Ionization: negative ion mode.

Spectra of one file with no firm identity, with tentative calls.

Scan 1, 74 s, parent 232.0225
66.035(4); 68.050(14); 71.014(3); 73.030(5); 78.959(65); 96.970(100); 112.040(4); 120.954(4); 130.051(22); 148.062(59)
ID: Fragments with one fitting formula: 148.062 C5H10NO4-.

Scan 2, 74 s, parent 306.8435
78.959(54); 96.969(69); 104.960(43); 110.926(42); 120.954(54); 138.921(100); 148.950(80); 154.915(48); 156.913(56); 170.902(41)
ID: Reads as inorganic or metal-containing ion.

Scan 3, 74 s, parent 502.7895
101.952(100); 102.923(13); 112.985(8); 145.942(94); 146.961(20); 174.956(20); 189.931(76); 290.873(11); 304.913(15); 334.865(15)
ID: Reads as inorganic or metal-containing ion.

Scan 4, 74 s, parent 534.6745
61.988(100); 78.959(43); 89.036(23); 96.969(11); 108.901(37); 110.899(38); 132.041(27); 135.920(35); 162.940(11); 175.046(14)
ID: Reads as inorganic or metal-containing ion.

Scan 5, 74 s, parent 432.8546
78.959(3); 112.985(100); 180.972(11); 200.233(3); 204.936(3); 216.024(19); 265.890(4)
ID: Reads as inorganic or metal-containing ion.

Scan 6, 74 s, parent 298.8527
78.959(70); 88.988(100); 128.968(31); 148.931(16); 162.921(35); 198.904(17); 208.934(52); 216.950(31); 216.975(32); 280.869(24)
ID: Reads as inorganic or metal-containing ion.

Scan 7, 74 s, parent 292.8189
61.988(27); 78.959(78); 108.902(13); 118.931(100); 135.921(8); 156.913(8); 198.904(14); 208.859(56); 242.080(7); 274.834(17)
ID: Reads as inorganic or metal-containing ion.

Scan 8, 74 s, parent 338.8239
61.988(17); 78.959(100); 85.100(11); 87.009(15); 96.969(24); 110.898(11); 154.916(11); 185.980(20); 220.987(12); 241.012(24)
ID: Reads as inorganic or metal-containing ion.

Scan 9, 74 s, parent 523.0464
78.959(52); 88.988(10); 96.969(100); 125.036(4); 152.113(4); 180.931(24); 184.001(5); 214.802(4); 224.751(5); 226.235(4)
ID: Reads as inorganic or metal-containing ion.

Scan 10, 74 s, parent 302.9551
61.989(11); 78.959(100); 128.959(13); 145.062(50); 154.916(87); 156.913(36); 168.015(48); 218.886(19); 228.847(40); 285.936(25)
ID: Not annotated.

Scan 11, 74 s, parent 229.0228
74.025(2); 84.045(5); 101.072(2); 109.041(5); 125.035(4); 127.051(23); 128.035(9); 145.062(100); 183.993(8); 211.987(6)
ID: Fragments with one fitting formula: 145.062 C5H9N2O3-, 109.041 C5H5N2O-.

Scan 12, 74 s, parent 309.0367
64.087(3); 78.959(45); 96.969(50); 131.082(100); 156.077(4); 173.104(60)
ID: No confident match or formula.

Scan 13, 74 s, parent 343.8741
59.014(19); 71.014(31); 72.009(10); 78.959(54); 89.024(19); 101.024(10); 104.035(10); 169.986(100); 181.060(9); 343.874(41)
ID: Fragments with one fitting formula: 104.035 C3H6NO3-, 101.024 C4H5O3-, 89.024 C3H5O3-, 72.009 C2H2NO2-, 71.014 C3H3O2-, 59.014 C2H3O2-.

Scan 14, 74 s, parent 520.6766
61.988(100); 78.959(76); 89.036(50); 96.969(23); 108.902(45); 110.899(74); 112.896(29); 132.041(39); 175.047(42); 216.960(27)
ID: Reads as inorganic or metal-containing ion.

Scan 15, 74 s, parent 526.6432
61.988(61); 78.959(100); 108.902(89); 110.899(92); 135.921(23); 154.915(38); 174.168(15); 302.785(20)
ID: Reads as inorganic or metal-containing ion.

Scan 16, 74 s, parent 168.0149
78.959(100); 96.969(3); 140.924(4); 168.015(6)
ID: Reads as inorganic or metal-containing ion.

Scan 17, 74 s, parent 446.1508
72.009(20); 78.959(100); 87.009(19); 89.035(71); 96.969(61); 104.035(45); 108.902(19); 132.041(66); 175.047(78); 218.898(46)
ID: Fragments with one fitting formula: 104.035 C3H6NO3-, 87.009 C3H3O3-, 72.009 C2H2NO2-.

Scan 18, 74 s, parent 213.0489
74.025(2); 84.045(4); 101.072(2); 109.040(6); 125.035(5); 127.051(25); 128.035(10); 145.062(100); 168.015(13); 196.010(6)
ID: Fragments with one fitting formula: 145.062 C5H9N2O3-, 128.035 C5H6NO3-, 127.051 C5H7N2O2-.

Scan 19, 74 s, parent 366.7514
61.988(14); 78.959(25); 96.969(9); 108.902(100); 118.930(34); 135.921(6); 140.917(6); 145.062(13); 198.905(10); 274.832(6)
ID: Reads as inorganic or metal-containing ion.

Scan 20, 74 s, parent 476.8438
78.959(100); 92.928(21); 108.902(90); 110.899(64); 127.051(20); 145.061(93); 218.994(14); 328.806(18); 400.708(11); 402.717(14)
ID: Reads as inorganic or metal-containing ion.

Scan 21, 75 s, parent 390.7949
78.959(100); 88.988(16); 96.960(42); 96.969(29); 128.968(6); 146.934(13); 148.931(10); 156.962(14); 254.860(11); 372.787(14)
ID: Reads as inorganic or metal-containing ion.

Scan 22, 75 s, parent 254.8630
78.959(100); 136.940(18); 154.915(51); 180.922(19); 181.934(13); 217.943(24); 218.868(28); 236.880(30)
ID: Reads as inorganic or metal-containing ion.

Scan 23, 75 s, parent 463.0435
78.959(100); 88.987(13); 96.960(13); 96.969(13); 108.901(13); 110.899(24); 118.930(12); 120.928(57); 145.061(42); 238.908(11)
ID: Reads as inorganic or metal-containing ion.

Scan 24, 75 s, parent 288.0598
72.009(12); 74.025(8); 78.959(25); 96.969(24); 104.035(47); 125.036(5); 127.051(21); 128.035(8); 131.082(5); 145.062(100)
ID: Fragments with one fitting formula: 145.062 C5H9N2O3-, 131.082 C5H11N2O2-, 128.035 C5H6NO3-, 127.051 C5H7N2O2-, 104.035 C3H6NO3-, 74.025 C2H4NO2-, 72.009 C2H2NO2-.

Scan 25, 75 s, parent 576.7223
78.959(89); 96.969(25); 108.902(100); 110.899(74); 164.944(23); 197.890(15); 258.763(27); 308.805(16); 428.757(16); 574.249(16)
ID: Reads as inorganic or metal-containing ion.

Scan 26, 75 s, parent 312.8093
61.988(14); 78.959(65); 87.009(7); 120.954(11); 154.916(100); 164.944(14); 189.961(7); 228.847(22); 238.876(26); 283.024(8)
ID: Reads as inorganic or metal-containing ion.

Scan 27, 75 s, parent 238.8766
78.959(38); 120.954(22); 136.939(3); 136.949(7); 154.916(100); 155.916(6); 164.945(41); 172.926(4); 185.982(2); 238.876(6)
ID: Reads as inorganic or metal-containing ion.

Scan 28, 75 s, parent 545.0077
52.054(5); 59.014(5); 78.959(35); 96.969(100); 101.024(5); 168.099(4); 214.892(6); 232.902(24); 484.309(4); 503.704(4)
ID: Reads as inorganic or metal-containing ion.

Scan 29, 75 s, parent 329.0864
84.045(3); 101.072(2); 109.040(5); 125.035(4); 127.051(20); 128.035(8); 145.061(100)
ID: Tentative formulas, best first: C8H18N4O8P-, score 0.83; C13H12F3N4O3-, score 0.13. If C8H18N4O8P-: peaks explained: 145.061 C5H9N2O3-, 128.035 C5H6NO3-, 127.051 C5H7N2O2-, 125.035 C5H5N2O2-, 109.040 C5H5N2O-.

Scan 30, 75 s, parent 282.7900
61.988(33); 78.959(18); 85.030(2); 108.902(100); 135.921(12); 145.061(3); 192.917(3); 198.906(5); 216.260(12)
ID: Reads as inorganic or metal-containing ion.
